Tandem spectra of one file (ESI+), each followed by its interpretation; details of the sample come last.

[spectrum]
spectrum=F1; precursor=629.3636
70.0645 (100) (C4H8N+)
72.0797 (5)
86.0958 (15) (C5H12N+)
102.0545 (8) (C4H8NO2+)
120.0822 (10)
127.0868 (38) (C6H11N2O+)
155.0824 (21) (C7H11N2O2+)
183.1494 (20) (C10H19N2O+)
211.1439 (38) (C11H19N2O2+)
229.1557 (11) (C11H21N2O3+)
328.2228 (36) (C16H30N3O4+)
329.2269 (5)
484.2925 (8) (C26H38N5O4+)
629.3625 (5) (C32H49N6O7+ precursor)
Interpretation: Tentatively CCC(C)C(NC(=O)C1CCCN1C(=O)C(Cc1ccccc1)NC(=O)C1CCCN1C(=O)CN)C(=O)NC(C(=O)O)C(C)C or a related isomer (C32H48N6O7, [M+H]+). RT = 9.7 min.
Possible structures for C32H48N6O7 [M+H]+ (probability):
  CCC(C)C(NC(=O)C1CCCN1C(=O)C(Cc1ccccc1)NC(=O)C1CCCN1C(=O)CN)C(=O)NC(C(=O)O)C(C)C, p=0.44
  CC(C)CC(NC(=O)C1CCCN1C(=O)C(Cc1ccccc1)NC(=O)C1CCCN1C(=O)CN)C(=O)NC(C(=O)O)C(C)C (in silico), p=0.07
  other, p=0.49

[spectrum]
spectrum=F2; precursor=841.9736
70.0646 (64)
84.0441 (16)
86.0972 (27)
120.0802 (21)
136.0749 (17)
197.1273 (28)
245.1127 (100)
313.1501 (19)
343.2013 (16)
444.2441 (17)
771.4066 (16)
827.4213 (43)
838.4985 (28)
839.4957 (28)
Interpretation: Fragments with one fitting formula: 120.0802 C8H10N+, 86.0972 C5H12N+, 84.0441 C4H6NO+, 70.0646 C4H8N+. Often a marker: 120.0802 (phenylalanine immonium), 86.0972 (leucine or isoleucine immonium), 84.0441 (glutamate or glutamine fragment); isomers are possible. No confident formula. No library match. RT = 10.4 min

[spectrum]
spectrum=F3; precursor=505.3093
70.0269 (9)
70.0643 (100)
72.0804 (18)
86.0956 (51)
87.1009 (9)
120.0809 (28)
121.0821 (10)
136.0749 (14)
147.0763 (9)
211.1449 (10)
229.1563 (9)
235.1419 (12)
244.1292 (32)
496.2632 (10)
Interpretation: Fragments with one fitting formula: 147.0763 C5H11N2O3+, 120.0809 C8H10N+, 72.0804 C4H10N+. Often a marker: 120.0809 (phenylalanine immonium); isomers are possible. No confident formula. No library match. RT = 10.5 min

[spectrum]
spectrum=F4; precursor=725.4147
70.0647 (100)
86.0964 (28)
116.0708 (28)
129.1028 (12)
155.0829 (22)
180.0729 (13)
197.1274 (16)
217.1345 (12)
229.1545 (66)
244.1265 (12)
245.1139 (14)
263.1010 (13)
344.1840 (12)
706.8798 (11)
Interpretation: Fragments with one fitting formula: 129.1028 C6H13N2O+, 116.0708 C5H10NO2+, 86.0964 C5H12N+, 70.0647 C4H8N+. Often a marker: 86.0964 (leucine or isoleucine immonium), 70.0647 (proline immonium); isomers are possible. No confident formula. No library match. RT = 10.7 min

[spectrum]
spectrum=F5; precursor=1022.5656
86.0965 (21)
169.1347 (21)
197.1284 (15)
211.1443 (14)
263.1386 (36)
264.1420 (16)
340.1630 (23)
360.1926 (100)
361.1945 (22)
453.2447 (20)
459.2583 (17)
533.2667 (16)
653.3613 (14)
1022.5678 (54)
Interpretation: Fragments with one fitting formula: 86.0965 C5H12N+. Often a marker: 86.0965 (leucine or isoleucine immonium); isomers are possible. No confident formula. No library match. RT = 10.8 min

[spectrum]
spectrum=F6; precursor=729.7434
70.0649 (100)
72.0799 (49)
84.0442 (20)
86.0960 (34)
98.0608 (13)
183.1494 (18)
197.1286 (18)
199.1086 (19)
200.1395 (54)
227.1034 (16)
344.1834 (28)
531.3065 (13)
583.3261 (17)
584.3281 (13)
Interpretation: Fragments with one fitting formula: 98.0608 C5H8NO+, 86.0960 C5H12N+, 84.0442 C4H6NO+, 70.0649 C4H8N+. Often a marker: 86.0960 (leucine or isoleucine immonium), 84.0442 (glutamate or glutamine fragment), 70.0649 (proline immonium); isomers are possible. No confident formula. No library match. RT = 11.1 min

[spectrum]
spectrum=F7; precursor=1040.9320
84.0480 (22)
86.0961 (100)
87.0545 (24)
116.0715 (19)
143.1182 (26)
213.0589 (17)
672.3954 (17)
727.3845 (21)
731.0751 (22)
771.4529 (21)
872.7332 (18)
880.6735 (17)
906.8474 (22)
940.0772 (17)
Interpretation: Fragments with one fitting formula: 143.1182 C7H15N2O+, 116.0715 C5H10NO2+, 86.0961 C5H12N+. Often a marker: 86.0961 (leucine or isoleucine immonium); isomers are possible. No confident formula. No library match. RT = 11.5 min

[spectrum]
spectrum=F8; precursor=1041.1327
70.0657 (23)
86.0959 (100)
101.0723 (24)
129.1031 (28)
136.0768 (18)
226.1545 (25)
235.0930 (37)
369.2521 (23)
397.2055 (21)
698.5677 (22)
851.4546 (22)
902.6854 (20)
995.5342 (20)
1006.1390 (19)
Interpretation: Fragments with one fitting formula: 129.1031 C6H13N2O+, 86.0959 C5H12N+, 70.0657 C4H8N+. Often a marker: 86.0959 (leucine or isoleucine immonium), 70.0657 (proline immonium); isomers are possible. No confident formula. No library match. RT = 11.5 min

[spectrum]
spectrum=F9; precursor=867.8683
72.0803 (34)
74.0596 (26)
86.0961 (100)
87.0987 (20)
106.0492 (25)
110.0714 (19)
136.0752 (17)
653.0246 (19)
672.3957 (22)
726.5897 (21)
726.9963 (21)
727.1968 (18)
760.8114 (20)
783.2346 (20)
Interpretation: Fragments with one fitting formula: 110.0714 C5H8N3+, 86.0961 C5H12N+, 74.0596 C3H8NO+, 72.0803 C4H10N+. Often a marker: 110.0714 (histidine immonium), 86.0961 (leucine or isoleucine immonium); isomers are possible. No confident formula. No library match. RT = 11.5 min

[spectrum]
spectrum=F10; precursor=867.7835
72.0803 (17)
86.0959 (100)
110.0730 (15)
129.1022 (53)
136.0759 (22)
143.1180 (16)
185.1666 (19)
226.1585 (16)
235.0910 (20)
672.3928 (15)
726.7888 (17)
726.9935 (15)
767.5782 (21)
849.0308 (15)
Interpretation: Fragments with one fitting formula: 143.1180 C7H15N2O+, 136.0759 C8H10NO+, 86.0959 C5H12N+, 72.0803 C4H10N+. Often a marker: 136.0759 (tyrosine immonium), 86.0959 (leucine or isoleucine immonium); isomers are possible. No confident formula. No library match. RT = 11.6 min

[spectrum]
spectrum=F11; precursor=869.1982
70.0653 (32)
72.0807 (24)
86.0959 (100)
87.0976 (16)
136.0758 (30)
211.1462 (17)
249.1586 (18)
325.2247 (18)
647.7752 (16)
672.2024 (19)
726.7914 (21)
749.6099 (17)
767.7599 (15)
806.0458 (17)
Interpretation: Fragments with one fitting formula: 136.0758 C8H10NO+, 86.0959 C5H12N+, 72.0807 C4H10N+, 70.0653 C4H8N+. Often a marker: 136.0758 (tyrosine immonium), 86.0959 (leucine or isoleucine immonium), 70.0653 (proline immonium); isomers are possible. No confident formula. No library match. RT = 11.6 min

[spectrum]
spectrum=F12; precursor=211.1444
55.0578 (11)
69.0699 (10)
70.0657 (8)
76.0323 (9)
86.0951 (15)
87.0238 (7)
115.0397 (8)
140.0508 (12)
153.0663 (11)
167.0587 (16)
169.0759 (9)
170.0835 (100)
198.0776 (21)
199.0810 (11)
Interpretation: Best ion formula, uncertain: C11H19N2O2+. Much of the strong signal is not assigned to this ion. RT = 11.9 min

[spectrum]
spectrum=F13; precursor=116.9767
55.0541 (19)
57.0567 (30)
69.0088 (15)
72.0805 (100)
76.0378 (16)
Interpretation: Fragments with one fitting formula: 69.0088 C2HN2O+. No confident formula. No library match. RT = 12.2 min

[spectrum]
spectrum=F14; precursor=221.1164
65.0371 (8)
79.0475 (9)
93.0700 (10) (C7H9+)
103.0527 (10)
105.0705 (14) (C8H9+)
117.0700 (15) (C9H9+)
127.0552 (12) (C10H7+ loss of C3H10O3)
131.0483 (13)
155.0605 (10)
161.0959 (100) (C11H13O+ loss of C2H4O2)
162.0987 (21)
175.1131 (9)
176.1154 (7)
221.1165 (13) (C13H17O3+ precursor)
Interpretation: Best ion formula, uncertain: C13H17O3+. RT = 13.3 min

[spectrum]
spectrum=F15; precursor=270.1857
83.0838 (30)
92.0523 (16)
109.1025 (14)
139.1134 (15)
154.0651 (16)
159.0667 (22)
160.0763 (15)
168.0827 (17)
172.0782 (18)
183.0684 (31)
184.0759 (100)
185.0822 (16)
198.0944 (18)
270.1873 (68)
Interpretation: Ranked ion formulas (unconfirmed): C18H24NO+ 0.66. If right, neutral C18H23NO, [M+H]+. If C18H24NO+: fragment formulas: 184.0759 C12H10NO+, 160.0763 C10H10NO+, 154.0651 C11H8N+. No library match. RT = 16.5 min

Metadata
Sample origin: Pseudomonas aeruginosa
Instrument: timsTOF Pro
Method: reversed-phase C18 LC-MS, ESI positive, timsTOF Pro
Extract: methanol
Time: grown to OD600 about 2
Material: bacterial cell pellet
Medium: LB medium
Strain: isolate Psae1837
Title: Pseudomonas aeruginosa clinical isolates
